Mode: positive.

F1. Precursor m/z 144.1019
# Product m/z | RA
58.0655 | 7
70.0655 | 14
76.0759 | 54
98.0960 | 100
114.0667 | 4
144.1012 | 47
Small ions: 76.0759 C3H10NO+, 70.0655 C4H8N+, 58.0655 C3H8N+. No confident formula. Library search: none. RT 9.7 min.

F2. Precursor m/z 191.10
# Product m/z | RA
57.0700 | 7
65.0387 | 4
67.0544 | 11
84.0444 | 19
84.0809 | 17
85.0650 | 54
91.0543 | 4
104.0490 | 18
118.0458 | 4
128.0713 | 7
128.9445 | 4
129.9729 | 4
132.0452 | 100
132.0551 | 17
No confident formula. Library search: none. RT 9.7 min.

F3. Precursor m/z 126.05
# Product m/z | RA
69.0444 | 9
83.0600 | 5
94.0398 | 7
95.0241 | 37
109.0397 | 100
No confident formula. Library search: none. RT 9.7 min.

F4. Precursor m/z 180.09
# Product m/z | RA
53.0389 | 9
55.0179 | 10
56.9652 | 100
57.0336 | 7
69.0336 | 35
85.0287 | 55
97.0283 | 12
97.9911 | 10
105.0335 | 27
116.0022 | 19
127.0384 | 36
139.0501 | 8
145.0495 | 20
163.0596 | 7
Small ions: 139.0501 C6H7N2O2+, 57.0336 C3H5O+. No confident formula. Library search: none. RT 9.8 min.

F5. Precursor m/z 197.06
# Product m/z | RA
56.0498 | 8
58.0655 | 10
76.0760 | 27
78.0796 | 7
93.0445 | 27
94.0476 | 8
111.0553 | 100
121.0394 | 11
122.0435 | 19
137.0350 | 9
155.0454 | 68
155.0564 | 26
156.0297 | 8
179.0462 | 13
Small ions: 121.0394 C6H5N2O+, 93.0445 C5H5N2+, 76.0760 C3H10NO+, 58.0655 C3H8N+, 56.0498 C3H6N+. No confident formula. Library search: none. RT 9.8 min.

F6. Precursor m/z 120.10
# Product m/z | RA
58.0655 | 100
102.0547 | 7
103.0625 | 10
No confident formula. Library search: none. RT 9.8 min.

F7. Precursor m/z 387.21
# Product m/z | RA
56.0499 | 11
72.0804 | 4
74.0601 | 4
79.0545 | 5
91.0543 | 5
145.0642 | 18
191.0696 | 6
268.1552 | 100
Small ions: 91.0543 C7H7+, 79.0545 C6H7+, 56.0499 C3H6N+. No confident formula. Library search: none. RT 9.9 min.

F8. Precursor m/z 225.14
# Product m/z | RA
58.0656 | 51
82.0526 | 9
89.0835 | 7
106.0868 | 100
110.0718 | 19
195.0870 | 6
Small ions: 106.0868 C4H12NO2+, 58.0656 C3H8N+. No confident formula. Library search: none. RT 9.9 min.

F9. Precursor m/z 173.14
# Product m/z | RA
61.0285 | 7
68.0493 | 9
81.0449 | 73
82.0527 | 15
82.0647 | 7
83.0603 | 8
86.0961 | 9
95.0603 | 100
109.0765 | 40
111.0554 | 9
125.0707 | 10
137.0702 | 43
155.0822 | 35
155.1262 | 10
Small ions: 86.0961 C5H12N+, 83.0603 C4H7N2+, 82.0647 C5H8N+, 68.0493 C4H6N+. No confident formula. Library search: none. RT 10.0 min.

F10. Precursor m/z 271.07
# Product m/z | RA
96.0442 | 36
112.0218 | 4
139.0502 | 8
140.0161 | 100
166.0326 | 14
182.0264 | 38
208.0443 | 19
Small ions: 139.0502 C6H7N2O2+, 96.0442 C5H6NO+. No confident formula. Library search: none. RT 10.0 min.

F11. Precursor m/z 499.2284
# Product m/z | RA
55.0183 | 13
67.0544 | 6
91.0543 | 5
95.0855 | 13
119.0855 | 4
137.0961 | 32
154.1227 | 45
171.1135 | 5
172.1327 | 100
Small ions: 154.1227 C9H16NO+, 137.0961 C9H13O+, 95.0855 C7H11+, 91.0543 C7H7+, 67.0544 C5H7+, 55.0183 C3H3O+. No confident formula. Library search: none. RT 10.1 min.

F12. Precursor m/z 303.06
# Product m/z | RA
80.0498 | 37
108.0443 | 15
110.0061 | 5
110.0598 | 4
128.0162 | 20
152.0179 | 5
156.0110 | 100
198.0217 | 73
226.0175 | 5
Small ions: 108.0443 C6H6NO+, 80.0498 C5H6N+. No confident formula. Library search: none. RT 10.2 min.

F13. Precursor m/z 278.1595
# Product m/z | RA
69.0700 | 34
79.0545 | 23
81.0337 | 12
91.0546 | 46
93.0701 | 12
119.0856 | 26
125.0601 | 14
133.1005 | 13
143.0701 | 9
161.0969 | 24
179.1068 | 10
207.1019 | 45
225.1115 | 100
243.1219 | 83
Small ions: 143.0701 C7H11O3+, 91.0546 C7H7+, 79.0545 C6H7+, 69.0700 C5H9+. Often a marker: 91.0546 (benzyl or tropylium); isomers are possible. No confident formula. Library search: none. RT 10.3 min.

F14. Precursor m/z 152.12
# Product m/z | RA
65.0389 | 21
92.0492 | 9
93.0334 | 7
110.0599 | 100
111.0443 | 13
Small ions: 65.0389 C5H5+. No confident formula. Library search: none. RT 10.3 min.

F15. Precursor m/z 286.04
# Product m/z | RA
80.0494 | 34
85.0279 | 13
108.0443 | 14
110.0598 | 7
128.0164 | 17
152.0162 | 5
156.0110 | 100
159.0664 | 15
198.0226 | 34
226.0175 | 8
Small ions: 159.0664 C8H7N4+, 80.0494 C5H6N+. No confident formula. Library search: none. RT 10.3 min.

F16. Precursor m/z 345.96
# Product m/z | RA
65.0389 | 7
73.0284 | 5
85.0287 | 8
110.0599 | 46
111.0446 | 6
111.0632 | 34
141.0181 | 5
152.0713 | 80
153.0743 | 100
Small ions: 111.0446 C6H7O2+, 110.0599 C6H8NO+, 85.0287 C4H5O2+, 73.0284 C3H5O2+, 65.0389 C5H5+. No confident formula. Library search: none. RT 10.3 min.

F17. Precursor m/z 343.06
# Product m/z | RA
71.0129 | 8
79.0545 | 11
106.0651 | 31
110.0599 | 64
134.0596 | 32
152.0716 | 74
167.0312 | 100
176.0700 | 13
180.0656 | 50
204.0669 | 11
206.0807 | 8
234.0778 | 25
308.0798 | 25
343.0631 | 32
Small ions: 110.0599 C6H8NO+, 106.0651 C7H8N+, 79.0545 C6H7+, 71.0129 C3H3O2+. No confident formula. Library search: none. RT 10.3 min.

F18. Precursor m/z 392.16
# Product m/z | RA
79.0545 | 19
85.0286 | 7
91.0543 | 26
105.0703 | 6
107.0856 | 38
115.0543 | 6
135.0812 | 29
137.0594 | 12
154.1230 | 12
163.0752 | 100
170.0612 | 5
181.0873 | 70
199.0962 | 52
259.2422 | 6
Small ions: 154.1230 C9H16NO+, 115.0543 C9H7+, 107.0856 C8H11+, 105.0703 C8H9+, 91.0543 C7H7+, 85.0286 C4H5O2+, 79.0545 C6H7+. Often a marker: 91.0543 (benzyl or tropylium); isomers are possible. No confident formula. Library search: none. RT 10.3 min.

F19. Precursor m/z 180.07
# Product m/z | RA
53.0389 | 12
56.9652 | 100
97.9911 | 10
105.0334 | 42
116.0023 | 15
Likely calcium adduct ion: CaC8H14NO+. RT 10.3 min.

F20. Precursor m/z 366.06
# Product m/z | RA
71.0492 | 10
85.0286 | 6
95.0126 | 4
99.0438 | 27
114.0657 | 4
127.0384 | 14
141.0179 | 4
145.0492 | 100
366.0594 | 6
Small ions: 99.0438 C5H7O2+, 85.0286 C4H5O2+, 71.0492 C4H7O+. No confident formula. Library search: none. RT 10.4 min.

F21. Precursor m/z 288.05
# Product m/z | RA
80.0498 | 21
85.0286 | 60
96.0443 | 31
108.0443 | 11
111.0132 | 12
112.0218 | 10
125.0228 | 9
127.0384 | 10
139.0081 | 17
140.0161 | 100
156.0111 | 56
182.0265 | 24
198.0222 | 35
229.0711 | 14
Small ions: 108.0443 C6H6NO+, 85.0286 C4H5O2+, 80.0498 C5H6N+. No confident formula. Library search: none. RT 10.4 min.

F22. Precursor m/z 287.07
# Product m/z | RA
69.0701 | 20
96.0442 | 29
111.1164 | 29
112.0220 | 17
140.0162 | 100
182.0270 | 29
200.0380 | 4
Small ions: 96.0442 C5H6NO+, 69.0701 C5H9+. No confident formula. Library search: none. RT 10.4 min.

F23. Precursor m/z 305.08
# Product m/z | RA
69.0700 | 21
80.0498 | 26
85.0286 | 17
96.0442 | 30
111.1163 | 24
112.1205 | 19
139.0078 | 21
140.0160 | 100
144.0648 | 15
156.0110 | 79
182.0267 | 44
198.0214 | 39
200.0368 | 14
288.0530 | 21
Small ions: 96.0442 C5H6NO+, 85.0286 C4H5O2+, 80.0498 C5H6N+, 69.0700 C5H9+. No confident formula. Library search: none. RT 10.4 min.

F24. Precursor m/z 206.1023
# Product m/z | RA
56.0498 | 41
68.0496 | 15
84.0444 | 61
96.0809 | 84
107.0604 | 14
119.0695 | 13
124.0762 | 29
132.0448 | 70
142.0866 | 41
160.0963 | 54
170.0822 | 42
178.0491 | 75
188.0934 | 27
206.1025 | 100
Small ions: 142.0866 C7H12NO2+, 107.0604 C6H7N2+, 96.0809 C6H10N+, 84.0444 C4H6NO+, 68.0496 C4H6N+, 56.0498 C3H6N+. Often a marker: 84.0444 (glutamate or glutamine fragment); isomers are possible. No confident formula. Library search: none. RT 10.5 min.

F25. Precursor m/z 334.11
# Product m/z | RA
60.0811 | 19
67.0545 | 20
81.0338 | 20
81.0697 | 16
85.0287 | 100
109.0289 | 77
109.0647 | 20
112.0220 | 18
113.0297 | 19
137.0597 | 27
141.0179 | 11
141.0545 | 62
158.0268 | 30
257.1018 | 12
Small ions: 141.0545 C7H9O3+, 109.0647 C7H9O+, 109.0289 C6H5O2+, 85.0287 C4H5O2+, 81.0697 C6H9+, 81.0338 C5H5O+, 67.0545 C5H7+, 60.0811 C3H10N+. Often a marker: 85.0287 (the acylcarnitine marker); isomers are possible. No confident formula. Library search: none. RT 10.5 min.

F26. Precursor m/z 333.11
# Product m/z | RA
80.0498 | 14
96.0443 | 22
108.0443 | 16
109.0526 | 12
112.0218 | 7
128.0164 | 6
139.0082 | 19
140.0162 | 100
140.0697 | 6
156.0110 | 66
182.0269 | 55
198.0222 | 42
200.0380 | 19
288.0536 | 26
Small ions: 108.0443 C6H6NO+, 96.0443 C5H6NO+, 80.0498 C5H6N+. No confident formula. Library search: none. RT 10.5 min.

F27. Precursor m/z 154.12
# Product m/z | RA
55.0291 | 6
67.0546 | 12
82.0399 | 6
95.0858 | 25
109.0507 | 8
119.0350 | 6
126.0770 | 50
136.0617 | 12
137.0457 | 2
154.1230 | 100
Small ions: 82.0399 C3H4N3+. No confident formula. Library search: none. RT 10.5 min.

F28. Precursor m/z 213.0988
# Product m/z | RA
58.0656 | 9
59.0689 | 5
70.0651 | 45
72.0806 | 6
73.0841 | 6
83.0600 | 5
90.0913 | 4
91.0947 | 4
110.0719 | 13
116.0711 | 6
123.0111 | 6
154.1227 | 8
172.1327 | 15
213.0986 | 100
Ion formula probably C7H18NO4S+. The selected precursor is its M+1 isotope peak. RT 10.5 min.

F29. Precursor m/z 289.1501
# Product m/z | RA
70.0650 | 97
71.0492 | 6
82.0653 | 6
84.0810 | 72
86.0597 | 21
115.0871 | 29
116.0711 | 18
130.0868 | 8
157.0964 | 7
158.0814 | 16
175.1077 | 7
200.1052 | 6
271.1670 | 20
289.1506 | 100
Small ions: 158.0814 C7H12NO3+, 130.0868 C6H12NO2+, 116.0711 C5H10NO2+, 115.0871 C5H11N2O+, 86.0597 C4H8NO+, 84.0810 C5H10N+, 82.0653 C5H8N+, 71.0492 C4H7O+, 70.0650 C4H8N+. Often a marker: 84.0810 (lysine or pipecolate immonium), 70.0650 (proline immonium); isomers are possible. No confident formula. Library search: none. RT 10.6 min.

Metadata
Species: Homo sapiens
Instrument: Q Exactive
Material: urine
Method: pHILIC, Q Exactive, positive mode MS/MS
Smoking: NonSmoker
Extract: chloroform/methanol/water (1:3:1)
Clinical group: resistant hypertension patients
Title: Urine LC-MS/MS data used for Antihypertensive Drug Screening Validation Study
